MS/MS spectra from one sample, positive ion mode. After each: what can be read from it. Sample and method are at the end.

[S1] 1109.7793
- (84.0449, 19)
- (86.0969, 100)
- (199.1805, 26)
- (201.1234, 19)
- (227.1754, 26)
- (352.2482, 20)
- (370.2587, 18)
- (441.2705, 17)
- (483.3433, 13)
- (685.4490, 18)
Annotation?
C57H105N8O13+; most likely C57H101N7O13 as [M+NH4]+. No structure assigned. Class: Peptidomimetics. Retention time: 6.2 min.
Annotated peaks: 84.0449 C4H6NO+; 86.0969 C5H12N+; 199.1805 C11H23N2O+; 201.1234 C9H17N2O3+; 227.1754 C12H23N2O2+

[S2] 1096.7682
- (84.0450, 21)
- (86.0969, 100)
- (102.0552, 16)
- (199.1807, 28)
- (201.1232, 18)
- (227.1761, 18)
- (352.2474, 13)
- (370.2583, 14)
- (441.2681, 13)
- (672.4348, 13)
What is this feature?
C56H103N8O13+; most likely C56H99N7O13 as [M+NH4]+. No structure assigned. The selected precursor is its M+1 isotope peak. Retention time: 6.3 min.

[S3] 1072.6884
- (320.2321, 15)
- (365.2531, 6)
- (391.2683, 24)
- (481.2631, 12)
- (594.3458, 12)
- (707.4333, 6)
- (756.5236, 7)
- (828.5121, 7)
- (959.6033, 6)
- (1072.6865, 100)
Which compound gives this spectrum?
[M+Na]+ of C54H95N7O13; probably Surfactin D, CC(C)CCCCCCCCCCC1CC(=O)NC(CCC(=O)O)C(=O)NC(CC(C)C)C(=O)NC(CC(C)C)C(=O)NC(C(C)C)C(=O)NC(CC(=O)O)C(=O)NC(CC(C)C)C(=O)NC(CC(C)C)C(=O)O1 or a near isomer. Class: Peptidomimetics. Retention time: 6.4 min.
Ranked candidates for C54H95N7O13 [M+Na]+: Surfactin D, CC(C)CCCCCCCCCCC1CC(=O)NC(CCC(=O)O)C(=O)NC(CC(C)C)C(=O)NC(CC(C)C)C(=O)NC(C(C)C)C(=O)NC(CC(=O)O)C(=O)NC(CC(C)C)C(=O)NC(CC(C)C)C(=O)O1 0.34; CCC(C)CCCCCCCCC1CC(=O)NC(CCC(=O)OC)C(=O)NC(CC(C)C)C(=O)NC(CC(C)C)C(=O)NC(C(C)C)C(=O)NC(CC(=O)O)C(=O)NC(CC(C)C)C(=O)NC(CC(C)C)C(=O)O1 0.09; CCCC1NC(=O)C(CCC(=O)O)NC(=O)CC(CCCCCCCCCCCC(C)C)OC(=O)C(C(C)C)NC(=O)C(CC(C)C)NC(=O)C(CC(=O)O)NC(=O)C(CC(C)C)NC(=O)C(CC(C)C)NC1=O 0.07; CCC(C)C1NC(=O)C(CC(C)C)NC(=O)C(CC(=O)O)NC(=O)C(C(C)C)NC(=O)C(CC(C)C)NC(=O)C(CC(C)C)NC(=O)C(CCC(=O)O)NC(=O)CC(CCCCCCCCCCC(C)C)OC1=O (in silico) 0.04; CCC(C)CCCCCCCCC1CC(=O)NC(CCC(=O)OC)C(=O)NC(CC(C)C)C(=O)NC(CC(C)C)C(=O)NC(C(C)C)C(=O)NC(CC(=O)O)C(=O)NC(CC(C)C)C(=O)NC(C(C)CC)C(=O)O1 0.04; none of these 0.42
Annotated peaks: 320.2321 C16H31N3NaO2+; 959.6033 C48H84N6NaO12+ (loss of C6H11NO); 1072.6865 C54H95N7NaO13+ precursor

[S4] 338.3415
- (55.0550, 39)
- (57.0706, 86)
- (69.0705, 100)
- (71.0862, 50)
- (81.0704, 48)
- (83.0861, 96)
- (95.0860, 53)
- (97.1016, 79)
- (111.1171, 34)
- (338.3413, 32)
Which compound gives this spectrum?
C22H44NO+; most likely C22H43NO as [M+H]+. No structure assigned. Class: Fatty Acyls. Retention time: 6.5 min.
Annotated peaks: 55.0550 C4H7+; 57.0706 C4H9+; 69.0705 C5H9+; 71.0862 C5H11+; 81.0704 C6H9+; 83.0861 C6H11+; 95.0860 C7H11+; 97.1016 C7H13+; 111.1171 C8H15+; 338.3413 C22H44NO+ precursor

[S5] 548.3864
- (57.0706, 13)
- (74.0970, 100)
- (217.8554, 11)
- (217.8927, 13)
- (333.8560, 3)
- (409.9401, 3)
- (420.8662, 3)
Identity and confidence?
Formula candidates: C32H55NO4P+ 0.12. Fragments with one fitting formula: 74.0970 C4H12N+. Retention time: 6.6 min.

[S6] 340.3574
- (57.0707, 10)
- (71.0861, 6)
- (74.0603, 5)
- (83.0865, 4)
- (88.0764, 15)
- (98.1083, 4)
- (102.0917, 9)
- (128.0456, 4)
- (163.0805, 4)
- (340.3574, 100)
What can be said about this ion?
[M+H]+ of C22H45NO; a weak lead is Docosanamide, CCCCCCCCCCCCCCCCCCCCCC(N)=O or something close to it. Class: Fatty Acyls. Retention time: 6.8 min.
Ranked candidates for C22H45NO [M+H]+: Docosanamide, CCCCCCCCCCCCCCCCCCCCCC(N)=O 0.60; none of these 0.40
Annotated peaks: 57.0707 C4H9+; 71.0861 C5H11+; 74.0603 C3H8NO+; 83.0865 C6H11+; 88.0764 C4H10NO+; 102.0917 C5H12NO+; 340.3574 C22H46NO+ precursor

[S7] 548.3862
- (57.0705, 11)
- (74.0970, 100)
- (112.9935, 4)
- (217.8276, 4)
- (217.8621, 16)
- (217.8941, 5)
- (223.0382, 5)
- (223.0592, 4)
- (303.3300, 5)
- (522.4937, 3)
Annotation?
Fragments with one fitting formula: 74.0970 C4H12N+, 57.0705 C4H9+. Retention time: 6.9 min.

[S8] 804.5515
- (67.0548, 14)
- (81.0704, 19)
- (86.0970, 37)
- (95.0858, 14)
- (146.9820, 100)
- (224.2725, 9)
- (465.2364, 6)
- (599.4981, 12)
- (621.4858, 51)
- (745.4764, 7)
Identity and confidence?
Tentatively the lipid PC 36:4 (C44H80NO8P, [M+Na]+). Retention time: 7.0 min.
Annotated peaks: 67.0548 C5H7+; 81.0704 C6H9+; 86.0970 C5H12N+; 95.0858 C7H11+; 146.9820 C2H5NaO4P+

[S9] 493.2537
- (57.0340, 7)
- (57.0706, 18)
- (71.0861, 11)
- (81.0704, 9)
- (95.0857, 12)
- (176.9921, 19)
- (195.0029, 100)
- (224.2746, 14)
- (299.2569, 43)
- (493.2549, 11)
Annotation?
Likely the lipid LPG 15:0 (C21H43O9P, [M+Na]+). Retention time: 7.2 min.
Annotated peaks: 57.0340 C3H5O+; 57.0706 C4H9+; 71.0861 C5H11+; 81.0704 C6H9+; 95.0857 C7H11+; 176.9921 C3H7NaO5P+; 195.0029 C3H9NaO6P+; 493.2549 C21H43NaO9P+ precursor

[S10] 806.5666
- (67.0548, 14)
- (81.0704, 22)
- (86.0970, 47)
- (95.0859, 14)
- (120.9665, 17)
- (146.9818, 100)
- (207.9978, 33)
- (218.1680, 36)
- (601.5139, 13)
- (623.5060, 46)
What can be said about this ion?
Likely the lipid PC 36:3 (C44H82NO8P, [M+Na]+). Retention time: 8.1 min.
Annotated peaks: 67.0548 C5H7+; 81.0704 C6H9+; 86.0970 C5H12N+; 95.0859 C7H11+; 146.9818 C2H5NaO4P+; 207.9978 C3H8NNaO6P+; 623.5060 C41H67O4+ (loss of C3H15NNaO4P)

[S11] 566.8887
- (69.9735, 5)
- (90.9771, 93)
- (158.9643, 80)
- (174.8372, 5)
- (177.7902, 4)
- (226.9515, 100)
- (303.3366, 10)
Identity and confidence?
Likely inorganic or metal-containing ion. Retention time: 8.1 min.

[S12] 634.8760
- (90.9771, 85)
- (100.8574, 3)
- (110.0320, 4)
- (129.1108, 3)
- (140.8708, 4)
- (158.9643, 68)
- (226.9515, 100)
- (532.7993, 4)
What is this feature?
Likely inorganic or metal-containing ion. Retention time: 8.1 min.

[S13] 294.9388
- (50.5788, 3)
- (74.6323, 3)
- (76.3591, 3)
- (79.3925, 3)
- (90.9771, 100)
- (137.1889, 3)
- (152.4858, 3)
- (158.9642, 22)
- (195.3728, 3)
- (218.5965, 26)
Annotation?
Likely inorganic or metal-containing ion. Retention time: 8.1 min.

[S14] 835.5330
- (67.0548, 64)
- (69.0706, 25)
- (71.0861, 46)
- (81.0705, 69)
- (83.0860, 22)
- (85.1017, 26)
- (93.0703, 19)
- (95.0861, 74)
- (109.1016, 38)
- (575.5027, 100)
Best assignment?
The ion is C43H80O13P+. Class: Glycerophospholipids. Retention time: 8.2 min.
Annotated peaks: 67.0548 C5H7+; 69.0706 C5H9+; 71.0861 C5H11+; 81.0705 C6H9+; 83.0860 C6H11+; 85.1017 C6H13+; 93.0703 C7H9+; 95.0861 C7H11+; 109.1016 C8H13+

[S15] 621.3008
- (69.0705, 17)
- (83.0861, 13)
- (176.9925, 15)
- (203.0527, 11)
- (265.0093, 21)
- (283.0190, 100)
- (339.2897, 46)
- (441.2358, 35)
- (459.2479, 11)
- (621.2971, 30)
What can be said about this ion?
C27H51NaO12P+; most likely C27H51O12P as [M+Na]+. No structure assigned. Retention time: 8.2 min.
Annotated peaks: 69.0705 C5H9+; 83.0861 C6H11+; 176.9925 C3H7NaO5P+; 203.0527 C6H12NaO6+; 265.0093 C6H11NaO8P+; 283.0190 C6H13NaO9P+; 339.2897 C21H39O3+; 621.2971 C27H51NaO12P+ precursor

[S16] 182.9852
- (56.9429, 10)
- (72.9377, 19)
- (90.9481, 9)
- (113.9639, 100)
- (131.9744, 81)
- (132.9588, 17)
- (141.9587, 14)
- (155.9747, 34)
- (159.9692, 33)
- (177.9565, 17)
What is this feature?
Likely inorganic or metal-containing ion. Retention time: 8.2 min.

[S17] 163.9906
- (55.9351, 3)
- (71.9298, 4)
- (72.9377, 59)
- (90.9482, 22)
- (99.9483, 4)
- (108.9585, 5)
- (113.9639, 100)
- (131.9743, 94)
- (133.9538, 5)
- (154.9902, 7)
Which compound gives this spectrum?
Likely inorganic or metal-containing ion. Retention time: 8.2 min.

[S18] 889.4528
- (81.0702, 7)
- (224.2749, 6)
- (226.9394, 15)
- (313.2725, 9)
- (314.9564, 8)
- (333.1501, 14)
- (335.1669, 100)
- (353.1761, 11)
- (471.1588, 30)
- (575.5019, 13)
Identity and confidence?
Fragments with one fitting formula: 81.0702 C6H9+. Retention time: 8.2 min.

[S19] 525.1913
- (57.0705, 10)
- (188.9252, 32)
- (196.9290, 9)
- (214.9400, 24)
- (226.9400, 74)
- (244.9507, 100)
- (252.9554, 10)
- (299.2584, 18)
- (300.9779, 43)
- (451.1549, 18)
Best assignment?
Fragments with one fitting formula: 57.0705 C4H9+. Retention time: 8.2 min.

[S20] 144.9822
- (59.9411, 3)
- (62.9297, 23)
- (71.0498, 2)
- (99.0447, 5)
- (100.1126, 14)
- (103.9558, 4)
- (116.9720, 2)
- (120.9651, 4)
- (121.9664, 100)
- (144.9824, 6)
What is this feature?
Likely inorganic or metal-containing ion. Retention time: 8.2 min.

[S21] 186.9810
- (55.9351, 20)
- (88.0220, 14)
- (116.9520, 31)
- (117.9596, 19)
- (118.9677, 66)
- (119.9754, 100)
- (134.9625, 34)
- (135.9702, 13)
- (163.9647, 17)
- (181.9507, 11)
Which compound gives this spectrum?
Likely inorganic or metal-containing ion. Retention time: 8.2 min.

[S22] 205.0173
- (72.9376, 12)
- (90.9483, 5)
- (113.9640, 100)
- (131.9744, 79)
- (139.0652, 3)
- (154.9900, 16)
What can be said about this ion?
Likely inorganic or metal-containing ion. Retention time: 8.2 min.

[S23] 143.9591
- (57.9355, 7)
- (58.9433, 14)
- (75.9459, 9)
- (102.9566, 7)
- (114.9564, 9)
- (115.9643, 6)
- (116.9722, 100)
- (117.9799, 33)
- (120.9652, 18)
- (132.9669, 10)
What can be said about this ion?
Likely inorganic or metal-containing ion. Retention time: 8.2 min.

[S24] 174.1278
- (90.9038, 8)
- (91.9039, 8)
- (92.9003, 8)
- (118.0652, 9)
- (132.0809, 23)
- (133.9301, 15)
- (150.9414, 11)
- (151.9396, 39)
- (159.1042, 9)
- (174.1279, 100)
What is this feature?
The ion is C12H16N+. Retention time: 8.2 min.

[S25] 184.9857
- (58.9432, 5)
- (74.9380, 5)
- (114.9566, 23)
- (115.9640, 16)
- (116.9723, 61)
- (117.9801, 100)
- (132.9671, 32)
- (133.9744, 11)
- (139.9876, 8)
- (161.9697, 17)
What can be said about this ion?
Likely inorganic or metal-containing ion. Retention time: 8.3 min.

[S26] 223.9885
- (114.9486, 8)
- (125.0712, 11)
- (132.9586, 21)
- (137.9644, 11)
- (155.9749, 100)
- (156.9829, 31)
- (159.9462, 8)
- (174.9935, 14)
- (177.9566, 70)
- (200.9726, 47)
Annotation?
Likely inorganic or metal-containing ion. Retention time: 8.3 min.

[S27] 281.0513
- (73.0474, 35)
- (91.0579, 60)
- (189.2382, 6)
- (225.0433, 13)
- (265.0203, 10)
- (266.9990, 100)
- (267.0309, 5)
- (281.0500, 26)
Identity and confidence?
Likely siloxane background ion. Retention time: 8.3 min.

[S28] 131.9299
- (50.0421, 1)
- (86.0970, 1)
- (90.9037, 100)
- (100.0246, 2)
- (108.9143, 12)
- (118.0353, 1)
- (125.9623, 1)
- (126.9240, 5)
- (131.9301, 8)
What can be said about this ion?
Likely inorganic or metal-containing ion. Retention time: 8.3 min.

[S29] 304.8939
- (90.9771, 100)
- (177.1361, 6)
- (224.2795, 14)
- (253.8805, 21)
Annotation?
Likely inorganic or metal-containing ion. Retention time: 8.3 min.

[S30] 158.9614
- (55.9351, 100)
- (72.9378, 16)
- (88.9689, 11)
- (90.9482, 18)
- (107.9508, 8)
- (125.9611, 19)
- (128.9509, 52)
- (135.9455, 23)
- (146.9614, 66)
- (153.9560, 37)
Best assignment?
Likely inorganic or metal-containing ion. Retention time: 8.4 min.

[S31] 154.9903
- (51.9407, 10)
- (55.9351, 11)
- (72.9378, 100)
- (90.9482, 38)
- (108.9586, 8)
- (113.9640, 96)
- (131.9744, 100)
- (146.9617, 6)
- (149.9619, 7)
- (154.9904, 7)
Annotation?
Likely inorganic or metal-containing ion. Retention time: 8.4 min.

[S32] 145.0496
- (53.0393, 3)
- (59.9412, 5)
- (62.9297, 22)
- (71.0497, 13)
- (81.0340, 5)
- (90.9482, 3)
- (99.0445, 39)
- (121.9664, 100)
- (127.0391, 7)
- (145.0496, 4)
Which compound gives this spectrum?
The ion is C6H9O4+. Possibly formed in the source. Some main peaks are unassigned, so the spectrum may be mixed. Retention time: 8.4 min.

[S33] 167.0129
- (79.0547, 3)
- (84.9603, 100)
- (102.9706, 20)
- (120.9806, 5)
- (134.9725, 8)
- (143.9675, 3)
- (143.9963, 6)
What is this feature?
Likely inorganic or metal-containing ion. Retention time: 8.4 min.

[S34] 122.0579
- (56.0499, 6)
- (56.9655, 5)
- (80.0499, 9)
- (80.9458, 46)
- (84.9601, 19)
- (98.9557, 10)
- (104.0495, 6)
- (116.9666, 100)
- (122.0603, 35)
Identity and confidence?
Likely inorganic or metal-containing ion. Retention time: 8.5 min.

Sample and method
The study covers: Botrytis cinerea, Bacillus subtilis
Mass spectrometer: Q Exactive HF
Method: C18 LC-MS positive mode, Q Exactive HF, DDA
Data set: Botrytis-Bacillus - Interaction
